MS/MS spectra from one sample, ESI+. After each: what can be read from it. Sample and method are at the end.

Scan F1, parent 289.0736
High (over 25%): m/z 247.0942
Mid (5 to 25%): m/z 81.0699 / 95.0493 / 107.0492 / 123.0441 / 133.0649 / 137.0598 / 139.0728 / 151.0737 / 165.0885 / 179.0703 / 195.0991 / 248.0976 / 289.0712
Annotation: Ion formula probably C12H17O6S+. Some main peaks are unassigned, so the spectrum may be mixed. Retention time: 140 s.

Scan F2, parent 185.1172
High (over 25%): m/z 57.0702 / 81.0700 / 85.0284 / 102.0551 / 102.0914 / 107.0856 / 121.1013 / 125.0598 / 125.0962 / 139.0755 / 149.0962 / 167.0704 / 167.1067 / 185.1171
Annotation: Losses from the precursor: H2O to 167.1067, C2H6O to 139.0755, C2H4O2 to 125.0962, CH2O2 + H2O to 121.1013. Small ions: 125.0598 C7H9O2+, 121.1013 C9H13+, 85.0284 C4H5O2+, 81.0700 C6H9+, 57.0702 C4H9+. Retention time: 123 s.

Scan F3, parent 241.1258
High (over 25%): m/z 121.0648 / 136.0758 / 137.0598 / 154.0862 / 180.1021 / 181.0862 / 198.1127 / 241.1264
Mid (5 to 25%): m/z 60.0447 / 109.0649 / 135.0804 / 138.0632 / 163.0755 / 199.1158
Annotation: The ion is C12H18NO4+. The selected precursor is its M+1 isotope peak. Retention time: 128 s.

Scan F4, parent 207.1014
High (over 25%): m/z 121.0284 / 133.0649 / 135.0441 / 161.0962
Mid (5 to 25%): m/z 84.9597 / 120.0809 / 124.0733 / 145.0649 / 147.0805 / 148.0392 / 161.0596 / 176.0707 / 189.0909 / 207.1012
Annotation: Ranked ion formulas (unconfirmed): C12H15O3+ (score 0.85, explains 64%). Losses from the precursor: H2O to 189.0909, CH2O2 to 161.0962, C2H4O2 to 147.0805. Retention time: 124 s.

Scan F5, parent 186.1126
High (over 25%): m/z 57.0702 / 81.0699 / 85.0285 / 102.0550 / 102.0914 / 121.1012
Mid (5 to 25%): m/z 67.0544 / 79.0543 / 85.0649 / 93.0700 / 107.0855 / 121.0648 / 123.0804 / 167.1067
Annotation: Likely formula C9H15NO3 ([M+H]+, ion C9H16NO3+). Retention time: 138 s.
Structure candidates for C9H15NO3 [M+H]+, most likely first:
- CC(=O)CC(=O)NC(=O)CC(C)C (in silico): 0.07
- 2-methyl-N-(3-oxobutanoyl)butanamide, CCC(C)C(=O)NC(=O)CC(C)=O: 0.06
- N-(3-oxobutanoyl)pentanamide, CCCCC(=O)NC(=O)CC(C)=O: 0.04
- not listed: 0.83

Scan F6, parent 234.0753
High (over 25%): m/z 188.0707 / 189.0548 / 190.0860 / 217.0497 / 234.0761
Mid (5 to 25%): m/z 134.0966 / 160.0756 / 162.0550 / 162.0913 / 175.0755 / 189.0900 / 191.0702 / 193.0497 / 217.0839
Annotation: Ion formula probably C12H12NO4+. A better scan would help confirm this. Retention time: 134 s.

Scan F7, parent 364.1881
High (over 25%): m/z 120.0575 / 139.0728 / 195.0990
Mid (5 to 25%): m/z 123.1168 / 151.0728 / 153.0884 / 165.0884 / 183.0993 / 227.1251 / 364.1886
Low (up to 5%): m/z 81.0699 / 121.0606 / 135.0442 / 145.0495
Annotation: Likely formula C17H30ClNO5 ([M+H]+, ion C17H31ClNO5+). Retention time: 143 s.
Structure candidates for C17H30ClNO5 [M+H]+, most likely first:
- CC1(C)CC(OC(=O)CCC(=O)OCCO)CC(C)(C)N1CCCl (in silico): 0.18
- not listed: 0.82

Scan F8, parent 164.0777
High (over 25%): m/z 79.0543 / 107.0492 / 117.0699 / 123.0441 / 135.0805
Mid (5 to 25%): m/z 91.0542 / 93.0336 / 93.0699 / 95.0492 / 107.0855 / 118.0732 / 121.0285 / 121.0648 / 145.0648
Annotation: Small ions: 95.0492 C6H7O+. Retention time: 126 s.

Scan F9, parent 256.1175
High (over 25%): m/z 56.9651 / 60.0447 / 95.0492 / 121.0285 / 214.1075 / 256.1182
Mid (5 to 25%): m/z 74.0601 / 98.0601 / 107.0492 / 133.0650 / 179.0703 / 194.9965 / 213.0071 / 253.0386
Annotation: Ion formula probably C12H18NO5+. Retention time: 128 s.

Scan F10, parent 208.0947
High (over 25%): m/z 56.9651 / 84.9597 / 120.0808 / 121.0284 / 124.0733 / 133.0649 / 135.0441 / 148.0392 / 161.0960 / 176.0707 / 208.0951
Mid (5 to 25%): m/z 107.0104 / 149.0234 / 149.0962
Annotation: Ion formula probably C9H15NNaO3+. This ion alone may not settle the call. Retention time: 120 s.

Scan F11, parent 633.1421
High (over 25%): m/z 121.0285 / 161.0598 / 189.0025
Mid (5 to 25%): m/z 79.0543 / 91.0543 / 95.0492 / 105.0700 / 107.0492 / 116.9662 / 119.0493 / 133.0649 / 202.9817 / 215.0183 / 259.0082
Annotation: Ranked ion formulas (unconfirmed): C27H30NaO16+ (score 0.53, explains 96%). If right, neutral C27H30O16, [M+Na]+. Small ions: 107.0492 C7H7O+, 105.0700 C8H9+, 95.0492 C6H7O+, 91.0543 C7H7+, 79.0543 C6H7+. Retention time: 121 s.

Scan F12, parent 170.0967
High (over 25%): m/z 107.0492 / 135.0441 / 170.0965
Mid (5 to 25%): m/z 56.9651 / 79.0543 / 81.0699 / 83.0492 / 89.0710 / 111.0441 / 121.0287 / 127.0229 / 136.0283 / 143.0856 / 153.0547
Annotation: The ion is C12H12N+. A better scan would help confirm this. Some main peaks are unassigned, so the spectrum may be mixed. Retention time: 132 s.

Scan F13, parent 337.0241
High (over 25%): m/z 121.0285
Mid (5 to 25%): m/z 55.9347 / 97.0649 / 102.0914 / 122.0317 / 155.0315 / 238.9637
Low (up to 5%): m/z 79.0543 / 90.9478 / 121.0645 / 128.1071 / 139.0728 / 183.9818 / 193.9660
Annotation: Reads as iron adduct ion (FeC13H15NO6+). A better scan would help confirm this. Retention time: 118 s.

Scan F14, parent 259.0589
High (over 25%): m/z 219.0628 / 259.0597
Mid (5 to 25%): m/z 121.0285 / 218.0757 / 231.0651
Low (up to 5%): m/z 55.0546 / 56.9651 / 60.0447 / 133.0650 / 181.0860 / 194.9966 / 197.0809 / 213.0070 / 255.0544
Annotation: Ion formula probably C14H11O5+. A better scan would help confirm this. Retention time: 135 s.

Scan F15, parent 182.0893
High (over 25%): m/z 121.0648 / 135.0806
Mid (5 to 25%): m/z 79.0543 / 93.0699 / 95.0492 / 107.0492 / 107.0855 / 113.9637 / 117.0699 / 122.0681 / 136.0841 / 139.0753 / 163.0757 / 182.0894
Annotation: The ion is C10H13O3+. The selected precursor is its M+1 isotope peak. Retention time: 124 s.

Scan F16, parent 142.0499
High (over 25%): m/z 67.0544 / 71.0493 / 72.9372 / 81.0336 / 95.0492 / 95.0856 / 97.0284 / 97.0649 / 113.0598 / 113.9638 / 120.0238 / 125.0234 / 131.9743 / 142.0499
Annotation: Losses from the precursor: NH3 to 125.0234, CH3NO to 97.0284. Small ions: 125.0234 C6H5O3+, 95.0492 C6H7O+, 81.0336 C5H5O+, 71.0493 C4H7O+, 67.0544 C5H7+. Retention time: 128 s.

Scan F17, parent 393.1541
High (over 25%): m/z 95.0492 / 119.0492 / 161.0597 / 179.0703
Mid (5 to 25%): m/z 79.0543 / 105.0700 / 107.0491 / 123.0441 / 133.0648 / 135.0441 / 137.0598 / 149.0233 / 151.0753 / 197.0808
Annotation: Ion formula probably C20H25O8+. Retention time: 134 s.
Structure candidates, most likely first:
- Vermiculine, CC(=O)CC1CCC(=O)C=CC(=O)OC(CC(C)=O)CCC(=O)C=CC(=O)O1 as [M+H]+: 0.19
- Diplopyrone, CC(O)C1C=CC2OC(=O)C=CC2O1 as [2M+H]+: 0.10
- Diplobifuranylone D, CC(O)C1C=CC(C2C=CC(=O)O2)O1 as [2M+H]+: 0.03
- not listed: 0.68

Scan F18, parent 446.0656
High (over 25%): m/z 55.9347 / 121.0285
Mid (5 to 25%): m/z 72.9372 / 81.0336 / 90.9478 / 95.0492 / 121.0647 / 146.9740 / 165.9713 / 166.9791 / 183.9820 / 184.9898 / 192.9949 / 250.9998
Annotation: Small ions: 121.0647 C8H9O+, 95.0492 C6H7O+, 81.0336 C5H5O+. Retention time: 129 s.

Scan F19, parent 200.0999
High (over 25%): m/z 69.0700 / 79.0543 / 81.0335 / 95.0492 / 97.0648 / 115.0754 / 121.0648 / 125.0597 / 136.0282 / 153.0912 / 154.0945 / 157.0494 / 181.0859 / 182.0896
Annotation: Likely formula C10H14O4 ([M+H]+, ion C10H15O4+). The selected precursor is its M+1 isotope peak. Retention time: 114 s.

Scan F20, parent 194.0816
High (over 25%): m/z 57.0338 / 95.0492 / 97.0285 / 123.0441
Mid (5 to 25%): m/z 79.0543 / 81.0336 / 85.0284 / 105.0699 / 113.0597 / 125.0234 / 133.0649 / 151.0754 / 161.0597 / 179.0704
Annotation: Ion formula probably C10H12NO3+. A better scan would help confirm this. Retention time: 139 s.

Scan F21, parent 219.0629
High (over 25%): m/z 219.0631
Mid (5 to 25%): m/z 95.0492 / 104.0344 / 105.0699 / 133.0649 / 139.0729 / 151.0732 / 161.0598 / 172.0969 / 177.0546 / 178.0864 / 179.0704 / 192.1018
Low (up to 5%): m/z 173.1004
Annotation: Small ions: 105.0699 C8H9+, 104.0344 C3H6NO3+, 95.0492 C6H7O+. Retention time: 130 s.

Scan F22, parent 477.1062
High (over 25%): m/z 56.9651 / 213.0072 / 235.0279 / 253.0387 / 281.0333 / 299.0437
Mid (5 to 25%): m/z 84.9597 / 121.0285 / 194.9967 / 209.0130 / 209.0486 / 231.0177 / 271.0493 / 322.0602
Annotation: Reads as metal adduct ion. Retention time: 122 s.

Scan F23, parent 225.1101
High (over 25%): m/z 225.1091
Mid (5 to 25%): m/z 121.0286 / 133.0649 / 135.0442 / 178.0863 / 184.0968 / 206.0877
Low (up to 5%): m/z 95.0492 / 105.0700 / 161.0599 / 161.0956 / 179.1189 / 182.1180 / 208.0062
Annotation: Ion formula probably C10H18NaO4+. A better scan would help confirm this. Retention time: 125 s.

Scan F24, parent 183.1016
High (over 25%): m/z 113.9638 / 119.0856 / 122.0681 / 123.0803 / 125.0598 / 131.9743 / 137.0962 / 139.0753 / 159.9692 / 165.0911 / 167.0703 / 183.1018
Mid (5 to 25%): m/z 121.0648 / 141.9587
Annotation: Likely formula C10H14O3 ([M+H]+, ion C10H15O3+). Retention time: 135 s.
Structure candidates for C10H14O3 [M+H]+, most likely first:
- Ramulosin, CC1CC2CCCC(O)=C2C(=O)O1: 0.10
- not listed: 0.90

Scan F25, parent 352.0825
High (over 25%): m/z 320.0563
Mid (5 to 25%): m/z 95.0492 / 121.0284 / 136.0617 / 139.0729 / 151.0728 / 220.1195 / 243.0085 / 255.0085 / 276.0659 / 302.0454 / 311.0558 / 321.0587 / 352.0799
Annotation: [M+NH4]+ of C13H16Cl2N2O4; best candidate, uncertain: CC(=O)Nc1ccc(C(O)C(CO)NC(=O)C(Cl)Cl)cc1. A better scan would help confirm this. Retention time: 119 s.
Structure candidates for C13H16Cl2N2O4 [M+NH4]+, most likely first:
- CC(=O)Nc1ccc(C(O)C(CO)NC(=O)C(Cl)Cl)cc1: 0.54
- not listed: 0.46

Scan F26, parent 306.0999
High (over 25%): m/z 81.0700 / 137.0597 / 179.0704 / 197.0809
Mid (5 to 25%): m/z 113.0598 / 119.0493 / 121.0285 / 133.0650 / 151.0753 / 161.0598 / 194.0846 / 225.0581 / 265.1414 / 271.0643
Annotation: Likely formula C12H16O6S ([M+NH4]+, ion C12H20NO6S+). Retention time: 135 s.

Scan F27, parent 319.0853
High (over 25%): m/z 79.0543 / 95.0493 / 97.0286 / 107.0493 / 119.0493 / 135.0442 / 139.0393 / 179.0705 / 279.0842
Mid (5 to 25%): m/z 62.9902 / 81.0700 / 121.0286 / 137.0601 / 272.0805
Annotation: Ion formula probably C13H19O7S+. Retention time: 138 s.

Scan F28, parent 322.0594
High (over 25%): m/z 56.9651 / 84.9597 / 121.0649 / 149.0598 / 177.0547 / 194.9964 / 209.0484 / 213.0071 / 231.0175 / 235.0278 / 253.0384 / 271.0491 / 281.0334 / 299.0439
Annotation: Reads as calcium adduct ion (CaC13H16NO6+). Retention time: 117 s.

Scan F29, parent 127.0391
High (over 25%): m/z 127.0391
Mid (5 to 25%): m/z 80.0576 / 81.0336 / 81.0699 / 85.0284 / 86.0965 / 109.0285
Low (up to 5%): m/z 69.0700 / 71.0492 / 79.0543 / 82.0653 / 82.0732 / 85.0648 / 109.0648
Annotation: Losses from the precursor: H2O to 109.0285, C2H2O to 85.0284, CH2O2 to 81.0336. Small ions: 109.0285 C6H5O2+, 85.0284 C4H5O2+, 81.0336 C5H5O+, 79.0543 C6H7+, 71.0492 C4H7O+. Retention time: 134 s.

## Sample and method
Sample origin: Alternaria
MS platform: Q Exactive
Sample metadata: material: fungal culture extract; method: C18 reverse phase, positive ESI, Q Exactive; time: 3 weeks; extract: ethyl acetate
Title: Chemical and Genetic Fungal Diversity
Tags: LCMS, ALTERNARIA
